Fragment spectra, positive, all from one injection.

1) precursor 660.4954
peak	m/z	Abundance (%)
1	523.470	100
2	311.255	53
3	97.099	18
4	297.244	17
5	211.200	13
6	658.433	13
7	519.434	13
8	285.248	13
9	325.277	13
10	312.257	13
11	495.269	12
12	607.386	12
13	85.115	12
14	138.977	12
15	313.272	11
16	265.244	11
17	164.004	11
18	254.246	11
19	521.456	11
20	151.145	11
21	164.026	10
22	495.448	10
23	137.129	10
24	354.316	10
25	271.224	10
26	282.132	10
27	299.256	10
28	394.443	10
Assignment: Ion formula probably C36H71NO7P+. Class: Glycerophospholipids. Confidence 0.65. Retention time: 10.5 min.
Peak formulas, by exact mass: 254.246 C16H32NO+; 299.256 C18H35O3+; 311.255 C19H35O3+; 313.272 C19H37O3+; 354.316 C25H40N+; 521.456 C33H61O4+; 523.470 C33H63O4+

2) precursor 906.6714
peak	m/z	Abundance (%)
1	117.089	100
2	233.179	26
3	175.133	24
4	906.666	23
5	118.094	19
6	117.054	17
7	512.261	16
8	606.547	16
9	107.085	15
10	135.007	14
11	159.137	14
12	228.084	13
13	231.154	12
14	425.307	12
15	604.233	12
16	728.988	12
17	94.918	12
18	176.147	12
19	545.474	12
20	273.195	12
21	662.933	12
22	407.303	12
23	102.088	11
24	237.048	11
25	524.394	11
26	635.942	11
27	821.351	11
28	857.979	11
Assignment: Low-mass fragments fit 117.054 C5H9O3+, 107.085 C8H11+. No formula scored well. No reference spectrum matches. Retention time: 7.0 min.

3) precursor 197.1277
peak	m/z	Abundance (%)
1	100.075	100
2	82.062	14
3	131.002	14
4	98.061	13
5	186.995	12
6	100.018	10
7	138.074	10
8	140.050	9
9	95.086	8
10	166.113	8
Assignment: Ion formula probably C10H17N2O2+. Confidence 0.73. Retention time: 5.0 min.
Peak formulas, by exact mass: 95.086 C7H11+; 100.075 C5H10NO+
Ranked candidates for C10H16N2O2 [M+H]+: CC(=O)N1CC2CN3CCCC(O2)C31: 11%; not listed: 89%

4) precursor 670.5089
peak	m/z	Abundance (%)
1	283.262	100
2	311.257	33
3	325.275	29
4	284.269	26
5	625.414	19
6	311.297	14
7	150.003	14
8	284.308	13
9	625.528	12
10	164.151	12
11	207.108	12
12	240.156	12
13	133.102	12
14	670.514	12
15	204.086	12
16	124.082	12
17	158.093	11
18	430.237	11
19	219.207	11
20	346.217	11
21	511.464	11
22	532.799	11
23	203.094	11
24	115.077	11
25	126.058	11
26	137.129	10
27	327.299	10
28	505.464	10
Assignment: Low-mass fragments fit 133.102 C10H13+. No formula scored well. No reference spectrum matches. Retention time: 8.8 min.

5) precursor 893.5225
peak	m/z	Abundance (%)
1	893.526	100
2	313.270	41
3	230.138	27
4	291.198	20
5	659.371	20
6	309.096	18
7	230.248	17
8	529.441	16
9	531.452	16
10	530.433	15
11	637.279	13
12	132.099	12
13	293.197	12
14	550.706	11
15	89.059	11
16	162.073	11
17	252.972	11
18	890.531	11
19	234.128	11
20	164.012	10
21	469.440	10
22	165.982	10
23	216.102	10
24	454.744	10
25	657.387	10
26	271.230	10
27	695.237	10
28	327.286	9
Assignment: Low-mass fragments fit 89.059 C4H9O2+. No formula scored well. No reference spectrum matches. Retention time: 9.5 min.

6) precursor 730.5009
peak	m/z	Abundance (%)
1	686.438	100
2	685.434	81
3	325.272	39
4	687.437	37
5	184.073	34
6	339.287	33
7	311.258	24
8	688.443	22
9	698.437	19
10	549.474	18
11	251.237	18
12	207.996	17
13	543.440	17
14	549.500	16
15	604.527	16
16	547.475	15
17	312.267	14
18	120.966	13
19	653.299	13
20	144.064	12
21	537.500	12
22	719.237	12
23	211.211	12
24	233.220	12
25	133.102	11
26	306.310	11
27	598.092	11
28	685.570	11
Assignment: Low-mass fragments fit 133.102 C10H13+. No formula scored well. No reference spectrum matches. Retention time: 9.8 min.

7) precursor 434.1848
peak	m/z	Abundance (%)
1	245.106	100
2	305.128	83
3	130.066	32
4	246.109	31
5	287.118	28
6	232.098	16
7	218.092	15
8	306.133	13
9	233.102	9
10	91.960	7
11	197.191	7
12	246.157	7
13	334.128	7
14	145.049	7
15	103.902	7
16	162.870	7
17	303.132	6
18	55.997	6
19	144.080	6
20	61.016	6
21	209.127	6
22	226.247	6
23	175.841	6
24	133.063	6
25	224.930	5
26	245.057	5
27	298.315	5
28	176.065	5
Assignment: Low-mass fragments fit 144.080 C10H10N+, 130.066 C9H8N+. No formula scored well. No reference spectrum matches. Retention time: 6.5 min.

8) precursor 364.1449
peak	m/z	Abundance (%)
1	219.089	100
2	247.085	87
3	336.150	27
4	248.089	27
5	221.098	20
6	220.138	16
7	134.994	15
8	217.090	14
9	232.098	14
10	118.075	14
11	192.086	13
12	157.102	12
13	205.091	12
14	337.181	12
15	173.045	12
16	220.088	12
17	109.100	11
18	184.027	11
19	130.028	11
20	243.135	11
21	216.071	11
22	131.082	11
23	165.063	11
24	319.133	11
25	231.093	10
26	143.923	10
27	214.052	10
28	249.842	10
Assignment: Neutral losses: CO to 336.150. Low-mass fragments fit 157.102 C12H13+. No formula scored well. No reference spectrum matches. Retention time: 6.0 min.

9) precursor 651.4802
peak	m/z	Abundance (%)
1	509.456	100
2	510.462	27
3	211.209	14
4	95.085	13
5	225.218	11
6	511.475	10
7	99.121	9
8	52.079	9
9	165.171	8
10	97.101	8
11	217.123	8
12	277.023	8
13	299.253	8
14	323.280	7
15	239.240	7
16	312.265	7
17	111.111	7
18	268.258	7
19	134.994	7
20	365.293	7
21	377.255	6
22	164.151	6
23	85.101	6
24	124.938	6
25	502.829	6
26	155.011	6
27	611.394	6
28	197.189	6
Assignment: Ion formula probably C34H69NO8P+. What was isolated is the M+1 isotope of that ion. Confidence 0.69. Retention time: 8.9 min.

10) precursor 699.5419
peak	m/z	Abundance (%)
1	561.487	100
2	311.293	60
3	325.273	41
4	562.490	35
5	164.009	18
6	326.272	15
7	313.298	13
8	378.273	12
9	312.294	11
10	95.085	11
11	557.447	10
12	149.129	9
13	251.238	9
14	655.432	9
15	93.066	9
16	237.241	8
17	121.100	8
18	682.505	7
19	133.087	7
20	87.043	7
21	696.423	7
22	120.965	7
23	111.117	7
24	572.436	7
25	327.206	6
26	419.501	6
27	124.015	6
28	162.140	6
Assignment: Ion formula probably C36H76NO11+. What was isolated is the M+1 isotope of that ion. Retention time: 9.5 min.

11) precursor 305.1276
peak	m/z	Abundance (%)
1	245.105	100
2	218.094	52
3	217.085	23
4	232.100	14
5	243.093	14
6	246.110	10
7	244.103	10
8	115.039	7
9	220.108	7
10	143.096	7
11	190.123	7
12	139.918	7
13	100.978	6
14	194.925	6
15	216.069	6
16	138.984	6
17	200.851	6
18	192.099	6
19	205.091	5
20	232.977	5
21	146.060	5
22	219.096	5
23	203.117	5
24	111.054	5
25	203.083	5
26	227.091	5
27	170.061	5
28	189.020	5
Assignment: Likely formula C19H16N2O2 ([M+H]+, ion C19H17N2O2+). Confidence 0.84. Retention time: 5.6 min.
Peak formulas, by exact mass: 111.054 C5H7N2O+; 146.060 C9H8NO+; 218.094 C16H12N+; 243.093 C17H11N2+; 245.105 C17H13N2+

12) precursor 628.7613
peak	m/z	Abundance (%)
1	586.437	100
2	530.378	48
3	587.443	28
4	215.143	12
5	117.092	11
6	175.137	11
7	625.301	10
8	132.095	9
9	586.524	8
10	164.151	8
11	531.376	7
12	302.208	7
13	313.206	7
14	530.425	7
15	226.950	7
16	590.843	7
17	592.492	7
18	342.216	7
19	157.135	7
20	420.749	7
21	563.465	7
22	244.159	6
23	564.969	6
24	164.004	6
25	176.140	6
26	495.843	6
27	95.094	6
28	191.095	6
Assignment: Low-mass fragments fit 117.092 C6H13O2+. No formula scored well. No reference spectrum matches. Retention time: 11.8 min.

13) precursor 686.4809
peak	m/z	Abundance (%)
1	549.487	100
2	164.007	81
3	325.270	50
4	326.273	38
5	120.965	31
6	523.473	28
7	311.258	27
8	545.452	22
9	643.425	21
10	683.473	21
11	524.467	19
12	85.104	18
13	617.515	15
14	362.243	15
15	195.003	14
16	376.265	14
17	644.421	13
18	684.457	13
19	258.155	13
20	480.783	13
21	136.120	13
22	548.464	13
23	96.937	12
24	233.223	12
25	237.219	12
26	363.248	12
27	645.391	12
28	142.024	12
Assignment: No formula scored well. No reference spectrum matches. Retention time: 10.7 min.

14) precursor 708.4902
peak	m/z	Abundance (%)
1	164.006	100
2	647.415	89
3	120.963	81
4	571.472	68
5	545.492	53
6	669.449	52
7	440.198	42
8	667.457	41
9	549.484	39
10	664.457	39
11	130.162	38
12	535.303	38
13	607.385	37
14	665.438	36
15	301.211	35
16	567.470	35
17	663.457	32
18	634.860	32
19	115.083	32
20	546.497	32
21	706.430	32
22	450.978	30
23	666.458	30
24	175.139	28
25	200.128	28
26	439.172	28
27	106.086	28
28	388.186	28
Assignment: Neutral losses: C2H8NO4P to 567.470. Low-mass fragments fit 106.086 C4H12NO2+. No formula scored well. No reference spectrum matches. Retention time: 10.8 min.

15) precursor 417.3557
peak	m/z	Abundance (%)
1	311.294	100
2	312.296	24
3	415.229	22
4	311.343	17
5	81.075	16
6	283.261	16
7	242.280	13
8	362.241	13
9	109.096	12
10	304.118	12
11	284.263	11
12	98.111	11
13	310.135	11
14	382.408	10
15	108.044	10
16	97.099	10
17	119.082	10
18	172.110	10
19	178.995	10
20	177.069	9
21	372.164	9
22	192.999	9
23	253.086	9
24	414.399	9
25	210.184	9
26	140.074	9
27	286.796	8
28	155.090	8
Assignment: Ion formula probably C24H49O5+. Much of the strong signal is not assigned to this ion. Retention time: 9.7 min.

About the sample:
Species named by the depositors: Homo sapiens
Acquired on: maXis
Preparation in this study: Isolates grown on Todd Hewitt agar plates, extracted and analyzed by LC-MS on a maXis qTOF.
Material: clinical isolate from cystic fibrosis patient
Medium: Todd Hewitt agar
Study: CF Strains Todd Hewitt Agar
